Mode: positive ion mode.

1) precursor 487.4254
419.3635 | 100 <C26H47N2O2+ (loss of C5H8)>; 487.4269 | 97 <C31H55N2O2+ (precursor)>; 147.1128 | 94 <C6H15N2O2+>; 114.0914 | 49 <C6H12NO+>; 215.1757 | 45 <C11H23N2O2+>
81.0700 | 21 <C6H9+>; 130.0863 | 19 <C6H12NO2+>; 197.1648 | 19 <C11H21N2O+>; 112.0757 | 18 <C6H10NO+>; 95.0855 | 16 <C7H11+>
109.1012 | 15 <C8H13+>; 88.0757 | 13 <C4H10NO+>; 149.1325 | 12 <C11H17+>; 135.1168 | 8 <C10H15+>; 121.1012 | 8 <C9H13+>
123.1167 | 8 <C9H15+>; 84.0808 | 8 <C5H10N+>; 138.1278 | 8 <C9H16N+>
-> Tentative composition C31H55N2O2+. Estimated probability 0.89. Retention 627 s.

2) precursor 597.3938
167.1067 | 100 <C10H15O2+>; 121.1011 | 43 <C9H13+>; 233.1536 | 41 <C15H21O2+>; 597.3971 | 24 <C40H53O4+ (precursor)>; 149.0961 | 21 <C10H13O+>
223.1119 | 20 <C16H15O+>; 93.0700 | 17 <C7H9+>; 221.1534 | 16 <C14H21O2+>; 505.3311 | 15 <C33H45O4+ (loss of C7H8)>; 299.2003 | 13 <C20H27O2+>
165.0911 | 11 <C10H13O2+>; 203.1432 | 11 <C14H19O+>; 215.1433 | 10 <C15H19O+>; 273.1849 | 9 <C18H25O2+>; 363.2320 | 9 <C25H31O2+>
439.2852 | 8 <C28H39O4+>; 185.0958 | 8 <C13H13O+>; 189.1273 | 8 <C13H17O+>
-> Tentative composition C40H53O4+. Class: Prenol lipids. Estimated probability 0.77. Retention 626 s.

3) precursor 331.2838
149.0598 | 100; 313.2729 | 90 <C19H37O3+ (loss of H2O)>; 95.0855 | 68 <C7H11+>; 81.0700 | 50 <C6H9+>; 271.1687 | 37
109.1012 | 36 <C8H13+>; 85.1013 | 36 <C6H13+>; 83.0857 | 27 <C6H11+>; 239.2369 | 22 <C16H31O+ (loss of C3H8O3)>; 123.1167 | 20 <C9H15+>
145.1012 | 20; 131.0855 | 18 <C10H11+>; 117.0698 | 18 <C9H9+>; 91.0543 | 18 <C7H7+>; 281.1899 | 18
107.0855 | 17 <C8H11+>; 313.2152 | 16; 133.1013 | 16
-> C19H39O4+; most likely C19H38O4 as [M+H]+. No structure assigned. Estimated probability 0.99. Retention 631 s.

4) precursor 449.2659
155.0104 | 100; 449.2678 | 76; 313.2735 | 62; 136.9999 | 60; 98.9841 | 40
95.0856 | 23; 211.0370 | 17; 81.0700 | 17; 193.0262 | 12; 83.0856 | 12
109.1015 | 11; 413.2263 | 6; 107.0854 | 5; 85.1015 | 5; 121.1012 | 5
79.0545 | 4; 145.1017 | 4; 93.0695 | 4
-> Tentative formulas, best first: C22H42O7P+ 0.39. By mass alone: 109.1015 C8H13+, 107.0854 C8H11+, 95.0856 C7H11+, 83.0856 C6H11+, 81.0700 C6H9+. Retention 643 s.

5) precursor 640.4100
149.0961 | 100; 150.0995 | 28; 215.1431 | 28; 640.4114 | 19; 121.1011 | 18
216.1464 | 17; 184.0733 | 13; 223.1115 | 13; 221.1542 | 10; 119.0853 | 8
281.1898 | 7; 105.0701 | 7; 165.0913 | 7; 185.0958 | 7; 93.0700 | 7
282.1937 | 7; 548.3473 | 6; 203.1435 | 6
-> Tentative formulas, best first: C40H54N3O4+ 0.27. By mass alone: 165.0913 C10H13O2+, 149.0961 C10H13O+, 121.1011 C9H13+, 119.0853 C9H11+, 105.0701 C8H9+, 93.0700 C7H9+. Retention 629 s.

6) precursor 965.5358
311.2574 | 100 <C19H35O3+>; 447.2510 | 24 <C22H40O7P+>; 155.0105 | 17 <C3H8O5P+>; 98.9842 | 8 <H4O4P+>; 83.0857 | 7 <C6H11+>
97.1013 | 6 <C7H13+>; 237.2211 | 3; 121.1011 | 3; 135.1167 | 2; 111.1168 | 2
229.0469 | 2
-> Tentative composition C44H87O18P2+. Estimated probability 0.69. Retention 637 s.

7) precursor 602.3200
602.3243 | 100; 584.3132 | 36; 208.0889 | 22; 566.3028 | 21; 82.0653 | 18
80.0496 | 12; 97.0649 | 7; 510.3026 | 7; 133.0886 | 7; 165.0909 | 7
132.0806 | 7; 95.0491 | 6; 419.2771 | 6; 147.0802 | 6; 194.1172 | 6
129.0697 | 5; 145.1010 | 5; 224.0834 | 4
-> Tentative formulas, best first: C35H44N3O6+ 0.15. By mass alone: 132.0806 C9H10N+, 129.0697 C10H9+, 97.0649 C6H9O+, 95.0491 C6H7O+, 82.0653 C5H8N+, 80.0496 C5H6N+. Retention 629 s.

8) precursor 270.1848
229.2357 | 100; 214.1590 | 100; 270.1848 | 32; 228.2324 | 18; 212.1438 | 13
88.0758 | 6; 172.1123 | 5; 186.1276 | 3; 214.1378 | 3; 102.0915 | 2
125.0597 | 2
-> Ion formula C18H24NO+; adduct and structure open. This scan alone may not settle the call. Retention 640 s.

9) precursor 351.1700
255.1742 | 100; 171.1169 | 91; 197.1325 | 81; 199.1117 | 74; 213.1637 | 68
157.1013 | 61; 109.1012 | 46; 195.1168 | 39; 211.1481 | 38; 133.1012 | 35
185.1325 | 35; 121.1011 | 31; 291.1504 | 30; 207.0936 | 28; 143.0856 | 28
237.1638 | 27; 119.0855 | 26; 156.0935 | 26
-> Mass differences fit C2H4O2 to 291.1504. By mass alone: 171.1169 C13H15+, 157.1013 C12H13+, 143.0856 C11H11+, 121.1011 C9H13+, 119.0855 C9H11+, 109.1012 C8H13+. Retention 634 s.

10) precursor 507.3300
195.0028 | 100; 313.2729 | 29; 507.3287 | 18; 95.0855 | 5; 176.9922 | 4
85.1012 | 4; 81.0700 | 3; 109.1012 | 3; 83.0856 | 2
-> Tentative composition C27H48NaO7+. This ion alone may not settle the call. Much of the strong signal is not assigned to this ion. Retention 642 s.

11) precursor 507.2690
195.0029 | 100 <C3H9NaO6P+>; 313.2731 | 30 <C19H37O3+>; 507.2673 | 6 <C22H45NaO9P+ (precursor)>; 95.0855 | 5 <C7H11+>; 176.9923 | 5 <C3H7NaO5P+>
85.1013 | 4 <C6H13+>; 81.0700 | 3; 109.1012 | 3; 83.0856 | 3
-> Probably LPG 16:0, C22H45O9P, as [M+Na]+. Estimated probability 0.89. Retention 641 s.

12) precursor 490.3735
104.1069 | 100 <C5H14NO+>; 490.3738 | 84 <C26H52NO7+ (precursor)>; 132.1019 | 20 <C6H14NO2+>; 86.0965 | 4
-> Likely LDGCC 16:0, CCCCCCCCCCCCCCCC(=O)OCC(O)COC(OCC[N+](C)(C)C)C(=O)[O-] or a close isomer (C26H51NO7, [M+H]+). Estimated probability 0.84. Retention 630 s.
Possible structures for C26H51NO7 [M+H]+ (probability): LDGCC 16:0, CCCCCCCCCCCCCCCC(=O)OCC(O)COC(OCC[N+](C)(C)C)C(=O)[O-] 0.84 | something else 0.16

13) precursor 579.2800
353.2667 | 100 <C19H38NaO4+>; 149.0962 | 27 <C10H13O+>; 579.2762 | 20 <C25H48NaO11S+ (precursor)>; 341.0520 | 12 <C9H18NaO10S+>; 438.3306 | 11
215.1434 | 10 <C15H19O+>; 249.0042 | 7 <C6H10NaO7S+>; 121.1010 | 7 <C9H13+>; 115.0367 | 7 <C3H8NaO3+>; 230.9944 | 7 <C6H8NaO6S+>
119.0856 | 6 <C9H11+>; 133.1015 | 6; 223.1114 | 6 <C16H15O+>; 487.3189 | 6; 149.0213 | 5
93.0700 | 5 <C7H9+>; 145.1021 | 4; 105.0695 | 4 <C8H9+>
-> Tentatively the lipid SQMG 16:0 (C25H48O11S, [M+Na]+). This scan alone may not settle the call. Estimated probability 0.67. Retention 635 s.

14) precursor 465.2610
311.2575 | 100 <C19H35O3+>; 155.0104 | 50 <C3H8O5P+>; 98.9842 | 21 <H4O4P+>; 447.2507 | 15 <C22H40O7P+ (loss of H2O)>; 83.0856 | 14 <C6H11+>
97.1012 | 14 <C7H13+>; 237.2212 | 7 <C16H29O+>; 121.1012 | 7 <C9H13+>; 81.0700 | 6 <C6H9+>; 135.1167 | 5 <C10H15+>
95.0855 | 5 <C7H11+>; 136.9999 | 4 <C3H6O4P+>; 111.1168 | 4; 93.0701 | 3; 97.0649 | 3
107.0854 | 3; 129.0544 | 2; 447.3419 | 2
-> Tentatively the lipid LPG 16:1 (C22H43O9P, [M+H-H2O]+). Estimated probability 0.60. Retention 627 s.

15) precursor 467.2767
313.2732 | 100 <C19H37O3+>; 155.0104 | 47 <C3H8O5P+>; 98.9842 | 14 <H4O4P+>; 95.0855 | 13 <C7H11+>; 449.2663 | 11 <C22H42O7P+ (loss of H2O)>
85.1013 | 9 <C6H13+>; 81.0700 | 8 <C6H9+>; 109.1013 | 7 <C8H13+>; 83.0856 | 6 <C6H11+>; 136.9999 | 4 <C3H6O4P+>
239.2371 | 4 <C16H31O+>; 123.1168 | 4; 97.1012 | 3
-> Tentative composition C22H44O8P+. Estimated probability 0.68. Retention 642 s.

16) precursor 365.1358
365.1356 | 100 <C20H22NaO5+ (precursor)>; 143.1067 | 10 <C8H15O2+>; 157.1011 | 7 <C12H13+>; 119.0853 | 7 <C9H11+>; 93.0697 | 7 <C7H9+>
109.0650 | 7 <C7H9O+>; 81.0701 | 7 <C6H9+>; 144.1098 | 4; 107.0857 | 4 <C8H11+>; 135.0806 | 4 <C9H11O+>
121.1010 | 3 <C9H13+>; 95.0854 | 3 <C7H11+>; 79.0543 | 3 <C6H7+>; 143.0860 | 3 <C11H11+>; 109.1010 | 3 <C8H13+>
105.0697 | 3 <C8H9+>; 243.0994 | 3 <C13H16NaO3+>; 195.1166 | 3 <C15H15+>
-> Tentative composition C20H22NaO5+. Estimated probability 0.71. Retention 628 s.

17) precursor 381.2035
381.2032 | 100 <C22H30NaO4+ (precursor)>; 145.0428 | 17; 129.0479 | 12; 363.3177 | 6; 185.0574 | 6 <C10H10NaO2+>
201.1271 | 5 <C14H17O+>; 171.1169 | 5 <C13H15+>; 105.0700 | 4 <C8H9+>; 95.0490 | 3 <C6H7O+>; 145.1012 | 3
121.1013 | 3 <C9H13+>; 147.0808 | 3 <C10H11O+>; 119.0855 | 3 <C9H11+>; 365.2979 | 3; 107.0855 | 3 <C8H11+>
159.1170 | 3 <C12H15+>; 347.2869 | 3; 93.0698 | 3 <C7H9+>
-> Tentative composition C22H30NaO4+. Estimated probability 0.87. Retention 629 s.
Possible structures for C22H30O4 [M+Na]+ (probability): Canrenoic acid, CC12CCC(=O)C=C1C=CC1C2CCC2(C)C1CCC2(O)CCC(=O)O 0.25 | Indoxamycin F, C=C1C(O)C(C)(C=CC(=O)O)C2C(C)=CC3(C)C(C(C)=CC)OC1C23C 0.04 | Potamogetonyde, C=C1CCC2C(C)(COC(C)=O)CCCC2(C=O)C1CCc1ccoc1 0.04 | something else 0.67

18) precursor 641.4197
549.3571 | 100 <C35H49O5+ (loss of C7H8)>; 221.1531 | 83 <C14H21O2+>; 641.4203 | 82 <C42H57O5+ (precursor)>; 203.1431 | 62 <C14H19O+>; 157.1012 | 62 <C12H13+>
165.0910 | 58 <C10H13O2+>; 119.0855 | 58 <C9H11+>; 121.1011 | 57 <C9H13+>; 215.1431 | 55 <C15H19O+>; 107.0854 | 49 <C8H11+>
145.1011 | 49; 171.1167 | 47 <C13H15+>; 149.0961 | 45 <C10H13O+>; 159.1169 | 43 <C12H15+>; 133.1011 | 41
183.1167 | 39 <C14H15+>; 105.0698 | 38 <C8H9+>; 143.0855 | 37 <C11H11+>
-> Ion formula C42H57O5+; adduct and structure open. Estimated probability 0.95. Retention 625 s.
Possible structures for C42H58O6 [M+H-H2O]+ (probability): Fucoxanthin, CC(=O)OC1CC(C)(C)C(=C=CC(C)=CC=CC(C)=CC=CC=C(C)C=CC=C(C)C(=O)CC23OC2(C)CC(O)CC3(C)C)C(C)(O)C1 0.23 | something else 0.77

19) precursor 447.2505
447.2505 | 100 <C22H40O7P+ (precursor)>; 136.9998 | 89 <C3H6O4P+>; 311.2574 | 81 <C19H35O3+>; 155.0104 | 74 <C3H8O5P+>; 98.9842 | 39 <H4O4P+>
83.0857 | 28 <C6H11+>; 97.1012 | 23 <C7H13+>; 193.0260 | 15 <C6H10O5P+>; 237.2214 | 13 <C16H29O+>; 121.1011 | 12 <C9H13+>
81.0700 | 11 <C6H9+>; 211.0365 | 10 <C6H12O6P+>; 95.0856 | 9 <C7H11+>; 111.1168 | 7 <C8H15+>; 135.1169 | 7 <C10H15+>
93.0700 | 6 <C7H9+>; 79.0544 | 5 <C6H7+>; 107.0855 | 5 <C8H11+>
-> Tentative composition C22H40O7P+. Estimated probability 0.78. Retention 636 s.

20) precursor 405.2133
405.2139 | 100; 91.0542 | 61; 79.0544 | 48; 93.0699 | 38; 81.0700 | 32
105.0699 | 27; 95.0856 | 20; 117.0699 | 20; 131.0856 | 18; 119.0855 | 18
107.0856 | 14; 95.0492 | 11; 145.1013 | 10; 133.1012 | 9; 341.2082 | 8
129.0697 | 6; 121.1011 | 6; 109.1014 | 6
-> Tentative formulas, best first: C20H29N4O5+ 0.26. By mass alone: 131.0856 C10H11+, 129.0697 C10H9+, 121.1011 C9H13+, 119.0855 C9H11+, 117.0699 C9H9+, 109.1014 C8H13+, 107.0856 C8H11+, 105.0699 C8H9+, 95.0856 C7H11+, 95.0492 C6H7O+, 93.0699 C7H9+, 91.0542 C7H7+, 81.0700 C6H9+, 79.0544 C6H7+. Retention 638 s.

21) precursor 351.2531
319.2262 | 100 <C20H31O3+ (loss of CH4O)>; 351.2523 | 33 <C21H35O4+ (precursor)>; 149.0960 | 29 <C10H13O+>; 121.1012 | 27 <C9H13+>; 181.1221 | 18 <C11H17O2+>
93.0699 | 16 <C7H9+>; 133.1011 | 15; 171.1169 | 15 <C13H15+>; 107.0857 | 14 <C8H11+>; 119.0858 | 14 <C9H11+>
95.0857 | 13 <C7H11+>; 197.1325 | 13; 105.0700 | 13 <C8H9+>; 163.1114 | 13 <C11H15O+>; 151.1119 | 12 <C10H15O+>
147.1176 | 12 <C11H15+>; 153.1275 | 12 <C10H17O+>; 259.2057 | 11 <C18H27O+ (loss of C3H8O3)>
-> C21H35O4+; most likely C21H34O4 as [M+H]+. No structure assigned. Estimated probability 0.72. Retention 636 s.

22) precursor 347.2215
174.1276 | 100; 109.0648 | 91 <C7H9O+>; 287.1999 | 84 <C19H27O2+ (loss of C2H4O2)>; 204.1510 | 48 <C14H20O+•>; 197.1328 | 45 <C15H17+>
255.1740 | 42 <C18H23O+ (loss of C3H8O3)>; 119.0856 | 41 <C9H11+>; 171.1171 | 37 <C13H15+>; 199.1119 | 36 <C14H15O+>; 347.2203 | 36 <C21H31O4+ (precursor)>
145.1011 | 35; 135.0806 | 34 <C9H11O+>; 149.0962 | 34 <C10H13O+>; 131.0856 | 33 <C10H11+>; 161.0959 | 33 <C11H13O+>
163.1116 | 33 <C11H15O+>; 105.0699 | 32 <C8H9+>; 93.0699 | 32 <C7H9+>
-> C21H31O4+; most likely C21H30O4 as [M+H]+. No structure assigned. Estimated probability 0.84. Retention 626 s.

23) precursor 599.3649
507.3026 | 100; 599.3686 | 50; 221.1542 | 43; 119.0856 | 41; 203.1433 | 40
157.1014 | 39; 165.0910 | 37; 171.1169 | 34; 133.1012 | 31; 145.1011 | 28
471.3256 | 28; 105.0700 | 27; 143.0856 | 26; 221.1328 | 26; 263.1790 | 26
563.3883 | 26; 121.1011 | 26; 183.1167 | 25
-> Tentative formulas, best first: C29H51N4O9+ 0.35; C39H52O3P+ 0.10. Mass differences fit HCl to 563.3883. By mass alone: 171.1169 C13H15+, 157.1014 C12H13+, 143.0856 C11H11+, 121.1011 C9H13+, 119.0856 C9H11+, 105.0700 C8H9+. Retention 639 s.

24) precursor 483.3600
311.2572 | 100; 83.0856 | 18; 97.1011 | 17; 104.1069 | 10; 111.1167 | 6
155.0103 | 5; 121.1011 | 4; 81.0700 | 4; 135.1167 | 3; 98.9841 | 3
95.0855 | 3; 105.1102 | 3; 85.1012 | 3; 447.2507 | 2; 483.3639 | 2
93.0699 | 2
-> Tentative formulas, best first: C27H51N2O3S+ 0.10. By mass alone: 111.1167 C8H15+, 104.1069 C5H14NO+, 97.1011 C7H13+, 83.0856 C6H11+. Retention 623 s.

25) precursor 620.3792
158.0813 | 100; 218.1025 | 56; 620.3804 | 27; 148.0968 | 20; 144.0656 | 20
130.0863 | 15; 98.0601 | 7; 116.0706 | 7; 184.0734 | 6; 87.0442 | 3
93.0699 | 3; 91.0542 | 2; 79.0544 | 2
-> Tentative formulas, best first: C34H54NO9+ 0.80. If C34H54NO9+: main product ions: 218.1025 C9H16NO5+, 158.0813 C7H12NO3+. Retention 628 s.

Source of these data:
Source given for the study: environmental samples
MS platform: Q Exactive
Extract: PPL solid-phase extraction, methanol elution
Material: seawater dissolved organic matter
Latitude and longitude as deposited: 34.85 N, 121.56 W
Method: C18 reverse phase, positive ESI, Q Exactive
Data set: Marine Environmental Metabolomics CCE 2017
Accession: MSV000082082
